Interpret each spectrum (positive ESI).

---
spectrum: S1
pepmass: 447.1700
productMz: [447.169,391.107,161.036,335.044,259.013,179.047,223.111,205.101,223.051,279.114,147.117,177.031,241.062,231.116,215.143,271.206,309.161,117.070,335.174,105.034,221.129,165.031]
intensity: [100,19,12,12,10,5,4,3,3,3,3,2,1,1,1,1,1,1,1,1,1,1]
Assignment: Mass differences fit C4H8 to 391.107. Small ions: 147.117 C11H15+, 117.070 C9H9+. No formula scored well. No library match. RT = 16.4 min

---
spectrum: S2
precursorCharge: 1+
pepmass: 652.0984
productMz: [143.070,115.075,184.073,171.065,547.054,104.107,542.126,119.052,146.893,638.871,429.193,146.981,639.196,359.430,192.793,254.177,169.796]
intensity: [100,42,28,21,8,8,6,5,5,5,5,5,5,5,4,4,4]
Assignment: Small ions: 143.070 C7H11O3+, 115.075 C6H11O2+, 104.107 C5H14NO+. No formula scored well. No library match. RT = 16.6 min

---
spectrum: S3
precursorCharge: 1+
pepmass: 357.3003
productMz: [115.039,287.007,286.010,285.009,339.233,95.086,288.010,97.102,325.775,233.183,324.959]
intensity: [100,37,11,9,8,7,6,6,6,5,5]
ion: ["C5H7O3+",null,null,null,null,"C7H11+",null,"C7H13+",null,null,null]
Assignment: Best ion formula, uncertain: C21H41O4+. RT = 16.7 min

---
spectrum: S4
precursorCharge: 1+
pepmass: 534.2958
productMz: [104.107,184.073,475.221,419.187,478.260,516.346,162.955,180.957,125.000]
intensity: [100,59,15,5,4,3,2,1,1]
ion: ["C5H14NO+",null,"C21H41KO7P+ (C3H9N lost)",null,null,null,null,null,null]
Assignment: Tentatively the lipid LPC 16:0 (C24H50NO7P, [M+K]+). RT = 17.1 min

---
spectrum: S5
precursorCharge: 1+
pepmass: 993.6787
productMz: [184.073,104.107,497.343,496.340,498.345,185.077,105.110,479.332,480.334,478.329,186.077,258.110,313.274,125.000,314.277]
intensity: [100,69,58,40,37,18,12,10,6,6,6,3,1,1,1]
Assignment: Best ion formula, uncertain: C48H101N2O14P2+. The selected precursor is its M+2 isotope peak. RT = 17.1 min

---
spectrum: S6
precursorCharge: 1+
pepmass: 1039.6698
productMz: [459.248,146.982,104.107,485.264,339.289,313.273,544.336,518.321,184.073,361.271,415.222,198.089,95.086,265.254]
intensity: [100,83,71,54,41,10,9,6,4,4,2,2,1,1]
ion: [null,null,"C5H14NO+",null,"C21H39O3+","C19H37O3+",null,null,null,null,null,null,null,null]
Assignment: Tentatively the lipid LPC 18:2 (C26H50NO7P, [2M+H]+). This ion alone may not settle the call. RT = 17.3 min

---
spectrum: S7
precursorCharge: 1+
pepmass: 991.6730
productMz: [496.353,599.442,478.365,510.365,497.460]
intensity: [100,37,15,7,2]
ion: [null,null,"C25H53NO5P+","C25H52NO9+",null]
Assignment: Ion formula C48H101N2O14P2+; adduct and structure open. This scan alone may not settle the call. RT = 17.3 min

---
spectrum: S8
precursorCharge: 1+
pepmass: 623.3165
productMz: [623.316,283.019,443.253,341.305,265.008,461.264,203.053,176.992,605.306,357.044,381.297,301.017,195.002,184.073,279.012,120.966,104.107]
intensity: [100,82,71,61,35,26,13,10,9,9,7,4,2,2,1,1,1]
ion: ["precursor","C6H13NaO9P+","C21H41NaO6P+ (C6H12O6 lost)","C21H41O3+","C6H11NaO8P+","C21H43NaO7P+ (C6H10O5 lost)","C6H12NaO6+","C3H7NaO5P+","C27H51NaO11P+ (H2O lost)",null,"C21H42NaO4+",null,null,null,null,null,null]
Assignment: Tentatively the lipid LPI 18:0 (C27H53O12P, [M+Na]+). RT = 17.5 min

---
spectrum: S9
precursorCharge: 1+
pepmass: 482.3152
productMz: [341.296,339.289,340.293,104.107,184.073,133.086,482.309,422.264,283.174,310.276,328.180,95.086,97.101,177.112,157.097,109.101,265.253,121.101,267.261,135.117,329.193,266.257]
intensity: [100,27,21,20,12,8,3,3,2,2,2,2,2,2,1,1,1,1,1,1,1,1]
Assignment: Mass differences fit C2H8NO4P to 341.296. Small ions: 133.086 C6H13O3+, 104.107 C5H14NO+. No formula scored well. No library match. RT = 17.7 min

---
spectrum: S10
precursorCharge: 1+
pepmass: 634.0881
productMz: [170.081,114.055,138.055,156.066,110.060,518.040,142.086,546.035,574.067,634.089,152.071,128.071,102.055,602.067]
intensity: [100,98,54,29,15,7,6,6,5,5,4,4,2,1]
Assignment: Formula candidates: C23H24NO20+, score 0.53. If C23H24NO20+: main product ions: 574.067 C21H20NO18+, 546.035 C19H16NO18+, 518.040 C18H16NO17+, 170.081 C8H12NO3+, 156.066 C7H10NO3+, 152.071 C8H10NO2+, 142.086 C7H12NO2+, 138.055 C7H8NO2+, 114.055 C5H8NO2+, 110.060 C6H8NO+. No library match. RT = 17.9 min

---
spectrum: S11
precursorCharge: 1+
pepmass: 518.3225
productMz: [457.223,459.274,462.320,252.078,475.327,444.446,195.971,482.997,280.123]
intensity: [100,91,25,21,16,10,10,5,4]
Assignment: Ion formula C24H50NNaO7P+; adduct and structure open. This scan alone may not settle the call. RT = 18.1 min

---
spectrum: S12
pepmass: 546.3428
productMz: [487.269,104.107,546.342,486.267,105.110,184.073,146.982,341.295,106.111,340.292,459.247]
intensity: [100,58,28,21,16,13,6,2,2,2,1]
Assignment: Mass differences fit C3H9N to 487.269. Small ions: 104.107 C5H14NO+. Formula candidates: C31H48NO7+, score 0.29. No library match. RT = 18.1 min

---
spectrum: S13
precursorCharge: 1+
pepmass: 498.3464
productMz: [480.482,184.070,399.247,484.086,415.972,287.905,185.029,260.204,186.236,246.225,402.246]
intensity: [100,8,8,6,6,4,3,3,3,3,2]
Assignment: Best ion formula, uncertain: C24H51NO7P+. The selected precursor is its M+2 isotope peak. RT = 18.1 min

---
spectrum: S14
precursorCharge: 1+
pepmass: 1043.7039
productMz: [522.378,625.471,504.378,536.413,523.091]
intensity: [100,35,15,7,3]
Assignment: Ion formula C52H105N2O14P2+; adduct and structure open. This scan alone may not settle the call. Some main peaks are unassigned, so the spectrum may be mixed. RT = 18.3 min

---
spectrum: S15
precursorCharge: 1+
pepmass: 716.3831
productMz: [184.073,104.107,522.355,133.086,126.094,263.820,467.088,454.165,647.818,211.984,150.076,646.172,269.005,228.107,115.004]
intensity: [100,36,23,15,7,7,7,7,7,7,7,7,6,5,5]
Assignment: Small ions: 133.086 C6H13O3+, 104.107 C5H14NO+. No formula scored well. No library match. RT = 18.3 min

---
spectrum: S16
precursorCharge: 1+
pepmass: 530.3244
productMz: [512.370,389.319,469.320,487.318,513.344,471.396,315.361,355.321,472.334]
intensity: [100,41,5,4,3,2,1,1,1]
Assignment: Ion formula C27H49NO7P+; adduct and structure open. This scan alone may not settle the call. Some main peaks are unassigned, so the spectrum may be mixed. RT = 18.6 min

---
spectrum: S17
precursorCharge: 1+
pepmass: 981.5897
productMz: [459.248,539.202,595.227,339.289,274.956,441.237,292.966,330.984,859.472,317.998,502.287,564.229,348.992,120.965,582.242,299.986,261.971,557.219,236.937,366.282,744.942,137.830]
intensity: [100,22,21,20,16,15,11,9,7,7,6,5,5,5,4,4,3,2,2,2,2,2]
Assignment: Tentatively the lipid LPE 18:1 (C23H46NO7P, [2M+Na]+). This ion alone may not settle the call. RT = 18.6 min

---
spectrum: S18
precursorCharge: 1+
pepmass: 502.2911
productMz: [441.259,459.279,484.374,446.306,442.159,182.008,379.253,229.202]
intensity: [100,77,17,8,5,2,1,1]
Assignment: Best ion formula, uncertain: C23H46NNaO7P+. This scan alone may not settle the call. RT = 18.8 min

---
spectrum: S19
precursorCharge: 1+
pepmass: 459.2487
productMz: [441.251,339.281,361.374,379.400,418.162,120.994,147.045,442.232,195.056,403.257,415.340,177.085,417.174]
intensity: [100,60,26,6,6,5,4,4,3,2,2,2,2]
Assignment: Ion formula C21H41NaO7P+; adduct and structure open. This scan alone may not settle the call. RT = 18.9 min

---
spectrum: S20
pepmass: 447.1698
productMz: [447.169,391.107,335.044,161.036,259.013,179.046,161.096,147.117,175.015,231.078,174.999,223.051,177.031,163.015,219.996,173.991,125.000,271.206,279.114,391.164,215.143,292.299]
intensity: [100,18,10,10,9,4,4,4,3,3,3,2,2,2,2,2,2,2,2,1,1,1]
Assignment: Mass differences fit C4H8 to 391.107. Small ions: 147.117 C11H15+. No formula scored well. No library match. RT = 18.9 min

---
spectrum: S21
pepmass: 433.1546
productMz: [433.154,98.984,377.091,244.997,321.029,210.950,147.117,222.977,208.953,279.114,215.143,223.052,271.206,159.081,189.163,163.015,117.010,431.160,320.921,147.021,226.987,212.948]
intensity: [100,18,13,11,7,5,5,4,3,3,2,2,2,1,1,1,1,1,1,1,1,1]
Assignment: Mass differences fit C4H8 to 377.091. Small ions: 147.117 C11H15+. No formula scored well. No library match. RT = 18.9 min

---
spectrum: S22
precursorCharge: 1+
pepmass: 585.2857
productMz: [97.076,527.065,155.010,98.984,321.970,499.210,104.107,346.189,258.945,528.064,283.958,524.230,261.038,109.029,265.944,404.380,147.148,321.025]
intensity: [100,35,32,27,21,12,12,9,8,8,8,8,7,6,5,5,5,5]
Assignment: Small ions: 109.029 C6H5O2+, 104.107 C5H14NO+, 97.076 C5H9N2+. No formula scored well. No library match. RT = 19.0 min

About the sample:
Organism or sample type: Homo sapiens
Mass spectrometer: LTQ Orbitrap Velos
Strain: Calu-3
Material: cultured lung cells, lipid extract
Time: 36 h
Extract: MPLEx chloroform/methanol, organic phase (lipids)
Method: lipidomics LC-MS/MS, positive mode, C18 column, LTQ Orbitrap Velos
Treatment: mock infection
Dataset: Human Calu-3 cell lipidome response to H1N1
